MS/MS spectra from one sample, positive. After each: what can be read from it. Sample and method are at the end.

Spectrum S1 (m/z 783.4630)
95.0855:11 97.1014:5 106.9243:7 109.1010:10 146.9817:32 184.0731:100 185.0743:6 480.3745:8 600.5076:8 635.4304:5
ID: Fragments with one fitting formula: 109.1010 C8H13+, 97.1014 C7H13+, 95.0855 C7H11+. RT 3932 s.

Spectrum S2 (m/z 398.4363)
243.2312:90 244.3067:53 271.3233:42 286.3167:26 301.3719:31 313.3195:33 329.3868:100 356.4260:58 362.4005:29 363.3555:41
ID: Composition C26H56NO+; not identified further. This scan alone may not settle the call. Some main peaks are unassigned, so the spectrum may be mixed. RT 3949 s.

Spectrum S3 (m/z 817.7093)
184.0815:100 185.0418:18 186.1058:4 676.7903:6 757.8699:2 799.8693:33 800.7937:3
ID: Best ion formula, uncertain: C47H96N2O6P+. The selected precursor is its M+2 isotope peak. RT 3959 s.

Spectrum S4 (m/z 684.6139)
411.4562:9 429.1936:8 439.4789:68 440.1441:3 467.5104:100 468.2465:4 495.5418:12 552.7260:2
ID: Composition C41H82NO6+; not identified further. This scan alone may not settle the call. RT 3936 s.

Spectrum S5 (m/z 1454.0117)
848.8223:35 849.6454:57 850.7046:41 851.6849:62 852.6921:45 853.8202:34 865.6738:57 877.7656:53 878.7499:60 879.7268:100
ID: Best ion formula, uncertain: C81H147O17P2+. This ion alone may not settle the call. Some main peaks are unassigned, so the spectrum may be mixed. RT 3960 s.

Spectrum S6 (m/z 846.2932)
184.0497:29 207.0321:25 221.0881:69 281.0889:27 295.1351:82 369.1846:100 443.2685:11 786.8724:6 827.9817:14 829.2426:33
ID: Reads as siloxane background ion. This scan alone may not settle the call. Confidence 0.93. RT 3963 s.

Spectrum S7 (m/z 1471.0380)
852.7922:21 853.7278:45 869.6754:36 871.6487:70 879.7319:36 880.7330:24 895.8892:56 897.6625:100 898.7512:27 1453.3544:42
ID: Best ion formula, uncertain: C81H150NO17P2+. Some main peaks are unassigned, so the spectrum may be mixed. RT 3946 s.

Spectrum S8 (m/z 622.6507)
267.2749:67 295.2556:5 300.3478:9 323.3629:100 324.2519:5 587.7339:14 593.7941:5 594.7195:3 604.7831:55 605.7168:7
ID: Best ion formula, uncertain: C41H84NO2+. This scan alone may not settle the call. RT 3948 s.

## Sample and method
Organism: Homo sapiens
Acquired on: LTQ Orbitrap Velos
Preparation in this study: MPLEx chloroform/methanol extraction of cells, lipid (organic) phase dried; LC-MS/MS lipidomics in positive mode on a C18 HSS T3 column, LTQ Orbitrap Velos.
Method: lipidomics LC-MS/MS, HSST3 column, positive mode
Treatment: icMERS-CoV infection
Material: primary lung fibroblasts
Time: 48 h
Dataset: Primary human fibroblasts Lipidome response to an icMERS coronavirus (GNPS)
